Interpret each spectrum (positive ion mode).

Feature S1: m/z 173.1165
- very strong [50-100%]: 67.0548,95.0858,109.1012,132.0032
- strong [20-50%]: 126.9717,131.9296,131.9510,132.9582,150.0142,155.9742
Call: C9H17O3+; most likely C9H16O3 as [M+H]+. No structure assigned. Retention time: 223 s.

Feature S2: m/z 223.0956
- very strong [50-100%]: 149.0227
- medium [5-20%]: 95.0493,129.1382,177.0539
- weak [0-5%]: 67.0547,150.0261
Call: [M+H]+ of C12H14O4, probably Diethyl phthalate, CCOC(=O)c1ccccc1C(=O)OCC. Class: Benzene and substituted derivatives. Retention time: 183 s.
Possible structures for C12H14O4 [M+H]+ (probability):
Diethyl phthalate, CCOC(=O)c1ccccc1C(=O)OCC: 0.77
something else: 0.23
Peaks:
67.0547 C5H7+
95.0493 C6H7O+
149.0227 C8H5O3+ (C4H10O lost)
177.0539 C10H9O3+ (C2H6O lost)

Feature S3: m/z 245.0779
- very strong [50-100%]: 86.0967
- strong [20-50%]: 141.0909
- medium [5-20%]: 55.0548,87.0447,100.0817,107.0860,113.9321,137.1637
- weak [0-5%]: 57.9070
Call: Fragments with one fitting formula: 107.0860 C8H11+, 87.0447 C4H7O2+, 86.0967 C5H12N+, 55.0548 C4H7+. Commonly read as 86.0967 (leucine or isoleucine immonium), though other structures fit. Retention time: 210 s.

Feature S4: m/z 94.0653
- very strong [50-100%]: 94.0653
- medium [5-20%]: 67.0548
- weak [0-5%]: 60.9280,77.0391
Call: Tentative composition C6H8N+. Possibly formed in the source. Retention time: 183 s.
Peaks:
67.0548 C5H7+ (HCN lost)
77.0391 C6H5+ (NH3 lost)
94.0653 precursor

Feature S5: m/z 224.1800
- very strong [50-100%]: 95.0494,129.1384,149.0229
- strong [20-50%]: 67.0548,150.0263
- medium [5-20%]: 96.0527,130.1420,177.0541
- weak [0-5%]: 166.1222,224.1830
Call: Not annotated. Retention time: 162 s.

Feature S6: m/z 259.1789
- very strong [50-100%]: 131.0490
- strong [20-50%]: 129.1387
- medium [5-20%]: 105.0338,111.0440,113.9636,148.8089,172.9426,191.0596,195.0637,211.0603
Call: C16H23N2O+; most likely C16H22N2O as [M+H]+. No structure assigned. Retention time: 309 s.
Possible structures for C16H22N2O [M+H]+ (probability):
CC1CN(C(=O)C=Cc2ccccc2)C(C)CN1C: 0.29
something else: 0.71
Peaks:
105.0338 C7H5O+
129.1387 C7H17N2+
131.0490 C9H7O+

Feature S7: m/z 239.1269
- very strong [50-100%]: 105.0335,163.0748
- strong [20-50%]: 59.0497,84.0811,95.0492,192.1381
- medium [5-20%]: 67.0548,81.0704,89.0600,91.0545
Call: Fragments with one fitting formula: 95.0492 C6H7O+, 91.0545 C7H7+, 89.0600 C4H9O2+, 84.0811 C5H10N+, 81.0704 C6H9+, 67.0548 C5H7+, 59.0497 C3H7O+. Commonly read as 84.0811 (lysine or pipecolate immonium), though other structures fit. Retention time: 254 s.

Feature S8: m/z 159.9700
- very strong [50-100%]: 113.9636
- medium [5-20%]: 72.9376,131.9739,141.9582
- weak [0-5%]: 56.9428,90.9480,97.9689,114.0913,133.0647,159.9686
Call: Likely inorganic or metal-containing ion. Retention time: 325 s.

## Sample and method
The study covers: Bacteria, Fungi
Mass spectrometer: Q Exactive Plus
Preparation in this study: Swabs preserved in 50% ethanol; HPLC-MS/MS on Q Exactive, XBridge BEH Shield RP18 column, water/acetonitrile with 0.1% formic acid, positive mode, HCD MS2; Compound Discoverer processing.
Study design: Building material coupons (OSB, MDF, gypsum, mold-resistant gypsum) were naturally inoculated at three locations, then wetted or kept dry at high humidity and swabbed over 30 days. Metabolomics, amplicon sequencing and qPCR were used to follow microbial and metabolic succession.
Material: building material coupon swab
Setting: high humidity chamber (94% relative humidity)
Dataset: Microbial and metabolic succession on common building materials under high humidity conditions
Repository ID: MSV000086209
